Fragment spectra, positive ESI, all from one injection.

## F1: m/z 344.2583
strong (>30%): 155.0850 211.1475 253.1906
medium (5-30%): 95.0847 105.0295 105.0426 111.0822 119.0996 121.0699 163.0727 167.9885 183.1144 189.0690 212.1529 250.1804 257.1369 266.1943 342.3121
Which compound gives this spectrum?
Best ion formula, uncertain: C22H34NO2+. Some main peaks are unassigned, so the spectrum may be mixed. tR 384 s.

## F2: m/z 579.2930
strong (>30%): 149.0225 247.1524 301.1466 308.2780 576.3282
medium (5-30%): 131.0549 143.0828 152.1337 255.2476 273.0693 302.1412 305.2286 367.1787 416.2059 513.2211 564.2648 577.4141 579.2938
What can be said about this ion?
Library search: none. Formula: undetermined. tR 390 s.

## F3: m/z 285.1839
strong (>30%): 155.0847 [C12H11+ (loss of C7H14O2)] 239.1784 [C18H23+ (loss of CH2O2)]
medium (5-30%): 117.0694 [C9H9+ (loss of C10H16O2)] 131.0795 143.0863 [C11H11+ (loss of C8H14O2)] 152.0155 156.0887 157.0989 163.1406 169.0979 217.1150 237.1628 [C18H21+ (loss of CH4O2)] 240.1297 240.1688
weak (<5%): 115.0550 [C9H7+ (loss of C10H18O2)] 154.0763 155.1392 241.2222
Annotation?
C19H25O2+; most likely C19H24O2 as [M+H]+. No structure assigned. Confidence 0.82. tR 390 s.

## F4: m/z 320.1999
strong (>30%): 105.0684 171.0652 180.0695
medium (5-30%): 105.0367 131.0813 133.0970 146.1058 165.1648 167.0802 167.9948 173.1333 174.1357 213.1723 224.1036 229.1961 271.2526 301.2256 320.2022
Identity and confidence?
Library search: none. Formula: undetermined. Small ions: 165.1648 C12H21+. tR 392 s.

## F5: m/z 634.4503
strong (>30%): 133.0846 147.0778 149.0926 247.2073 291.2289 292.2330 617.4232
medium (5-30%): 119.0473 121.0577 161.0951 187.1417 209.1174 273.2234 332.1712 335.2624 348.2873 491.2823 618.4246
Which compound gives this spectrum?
The ion is C33H64NO10+. tR 395 s.

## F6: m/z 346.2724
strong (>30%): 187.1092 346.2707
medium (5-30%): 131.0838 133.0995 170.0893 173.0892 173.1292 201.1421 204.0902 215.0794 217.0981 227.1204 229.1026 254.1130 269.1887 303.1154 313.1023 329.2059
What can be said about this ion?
The ion is C22H36NO2+. This scan alone may not settle the call. Some main peaks are unassigned, so the spectrum may be mixed. tR 401 s.

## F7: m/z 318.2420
strong (>30%): 133.1011 [C10H13+ (loss of C10H19NO2)] 173.1325 [C13H17+ (loss of C7H15NO2)]
medium (5-30%): 95.0877 96.0905 97.1047 105.0698 [C8H9+] 109.1013 [C8H13+] 131.0841 [C10H11+ (loss of C10H21NO2)] 132.0928 134.1045 147.1201 155.0890 159.1177 [C12H15+ (loss of C8H17NO2)] 174.1329 185.1311 [C14H17+ (loss of C6H15NO2)] 186.1409 213.1608 255.2061
What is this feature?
Tentatively dehydroabietic acid, CC(C)c1ccc2c(c1)CCC1C(C)(C(=O)O)CCCC21C or a related isomer (C20H28O2, [M+NH4]+). Class: Prenol lipids. Confidence 0.51. tR 403 s.
Chance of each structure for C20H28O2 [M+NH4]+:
- dehydroabietic acid, CC(C)c1ccc2c(c1)CCC1C(C)(C(=O)O)CCCC21C: 0.31
- CC(C)c1ccc2c(c1)CCC1C(C)(OC=O)CCCC21C: 0.11
- CC(C)c1ccc2c(c1)CCC1C2(C)CCC(O)C1(C)C=O: 0.03
- something else: 0.55

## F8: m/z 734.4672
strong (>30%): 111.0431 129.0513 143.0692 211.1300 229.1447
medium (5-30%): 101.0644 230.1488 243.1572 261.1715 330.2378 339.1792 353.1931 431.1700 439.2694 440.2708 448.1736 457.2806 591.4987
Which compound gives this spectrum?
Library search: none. Formula: undetermined. tR 403 s.

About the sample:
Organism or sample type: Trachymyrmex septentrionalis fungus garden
Acquired on: maXis
Preparation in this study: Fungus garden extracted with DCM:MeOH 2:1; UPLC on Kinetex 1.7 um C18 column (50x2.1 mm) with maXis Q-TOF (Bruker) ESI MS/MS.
Extract: DCM:MeOH 2:1
Material: fungus garden
Method: C18 UHPLC, maXis Q-TOF ESI
Study: 20180213 NSF FGA metadata MassIVE
